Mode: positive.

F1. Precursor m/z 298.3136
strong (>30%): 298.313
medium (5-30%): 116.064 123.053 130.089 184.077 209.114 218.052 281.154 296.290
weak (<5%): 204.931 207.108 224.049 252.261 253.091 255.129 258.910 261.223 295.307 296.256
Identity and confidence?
Best ion formula, uncertain: C19H40NO+. This scan alone may not settle the call. Elutes at 11.3 min.

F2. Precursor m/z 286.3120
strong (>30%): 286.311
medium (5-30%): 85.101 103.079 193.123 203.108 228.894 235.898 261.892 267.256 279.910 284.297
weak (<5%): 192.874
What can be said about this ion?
Best ion formula, uncertain: C18H40NO+. This scan alone may not settle the call. Elutes at 11.3 min.

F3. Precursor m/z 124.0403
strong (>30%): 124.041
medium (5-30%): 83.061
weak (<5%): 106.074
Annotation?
Composition C6H6NO2+; not identified further. This scan alone may not settle the call. Elutes at 11.2 min.

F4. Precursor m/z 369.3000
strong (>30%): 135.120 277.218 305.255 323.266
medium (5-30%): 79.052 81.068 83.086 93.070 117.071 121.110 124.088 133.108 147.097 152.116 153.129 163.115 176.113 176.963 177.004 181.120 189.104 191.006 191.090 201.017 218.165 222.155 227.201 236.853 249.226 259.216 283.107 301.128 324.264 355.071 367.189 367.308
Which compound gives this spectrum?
Best ion formula, uncertain: C22H41O4+. This scan alone may not settle the call. Much of the strong signal is not assigned to this ion. Elutes at 11.0 min.

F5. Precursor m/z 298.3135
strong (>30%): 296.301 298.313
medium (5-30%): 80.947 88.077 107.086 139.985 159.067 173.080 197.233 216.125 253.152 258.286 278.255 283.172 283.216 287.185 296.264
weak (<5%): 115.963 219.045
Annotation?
Best ion formula, uncertain: C19H40NO+. This scan alone may not settle the call. Elutes at 11.4 min.

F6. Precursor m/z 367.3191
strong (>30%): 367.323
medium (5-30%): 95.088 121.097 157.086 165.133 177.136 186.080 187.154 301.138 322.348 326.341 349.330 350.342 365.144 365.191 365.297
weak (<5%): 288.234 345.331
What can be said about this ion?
Best ion formula, uncertain: C21H44NaO3+. This scan alone may not settle the call. Elutes at 11.2 min.

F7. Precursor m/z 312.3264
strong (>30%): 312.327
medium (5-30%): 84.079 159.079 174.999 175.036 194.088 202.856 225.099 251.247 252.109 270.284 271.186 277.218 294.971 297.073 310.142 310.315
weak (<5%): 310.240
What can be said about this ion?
Best ion formula, uncertain: C20H42NO+. This scan alone may not settle the call. Elutes at 11.1 min.

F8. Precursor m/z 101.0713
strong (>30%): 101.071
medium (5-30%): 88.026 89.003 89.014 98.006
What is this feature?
Best ion formula, uncertain: C4H9N2O+. Elutes at 11.0 min.

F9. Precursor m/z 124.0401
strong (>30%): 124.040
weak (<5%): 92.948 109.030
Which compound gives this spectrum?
Best ion formula, uncertain: C6H6NO2+. This scan alone may not settle the call. Elutes at 11.2 min.

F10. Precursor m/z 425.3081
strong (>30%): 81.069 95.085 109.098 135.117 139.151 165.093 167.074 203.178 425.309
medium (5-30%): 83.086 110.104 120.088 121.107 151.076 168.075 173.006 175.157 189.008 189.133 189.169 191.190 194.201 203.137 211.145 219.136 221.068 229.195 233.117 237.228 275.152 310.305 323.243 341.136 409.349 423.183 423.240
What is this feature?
Best ion formula, uncertain: C28H41O3+. This scan alone may not settle the call. Elutes at 11.2 min.

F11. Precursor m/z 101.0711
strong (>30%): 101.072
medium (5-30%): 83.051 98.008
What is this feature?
Best ion formula, uncertain: C4H9N2O+. Elutes at 11.0 min.

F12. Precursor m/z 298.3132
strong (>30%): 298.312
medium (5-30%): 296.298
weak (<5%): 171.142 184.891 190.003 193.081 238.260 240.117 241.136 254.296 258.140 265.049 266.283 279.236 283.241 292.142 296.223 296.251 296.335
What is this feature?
Composition C19H40NO+; not identified further. This scan alone may not settle the call. Elutes at 11.3 min.

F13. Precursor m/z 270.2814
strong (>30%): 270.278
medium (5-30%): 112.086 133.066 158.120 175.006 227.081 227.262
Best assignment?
Best ion formula, uncertain: C17H36NO+. This scan alone may not settle the call. Elutes at 11.0 min.

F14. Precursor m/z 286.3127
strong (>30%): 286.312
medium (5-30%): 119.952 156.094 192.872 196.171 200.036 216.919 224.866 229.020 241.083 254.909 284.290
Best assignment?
Best ion formula, uncertain: C18H40NO+. This scan alone may not settle the call. Elutes at 11.3 min.

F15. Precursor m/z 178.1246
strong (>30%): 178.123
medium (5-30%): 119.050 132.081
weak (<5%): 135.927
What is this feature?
Composition C11H16NO+; not identified further. This scan alone may not settle the call. Elutes at 11.3 min.
Structure candidates for C11H16NO [M]+, most likely first: 0.16 trimethyl(phenacyl)azanium, C[N+](C)(C)CC(=O)c1ccccc1; 0.06 [(E)-2-(4-hydroxyphenyl)ethenyl]-trimethylazanium, C[N+](C)(C)C=Cc1ccc(O)cc1; 0.05 trimethyl-(4-methylbenzoyl)azanium, Cc1ccc(C(=O)[N+](C)(C)C)cc1; 0.04 (2-formylphenyl)methyl-trimethylazanium, C[N+](C)(C)Cc1ccccc1C=O; 0.69 not listed

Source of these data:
Species: Mus musculus
Instrument: maXis
Preparation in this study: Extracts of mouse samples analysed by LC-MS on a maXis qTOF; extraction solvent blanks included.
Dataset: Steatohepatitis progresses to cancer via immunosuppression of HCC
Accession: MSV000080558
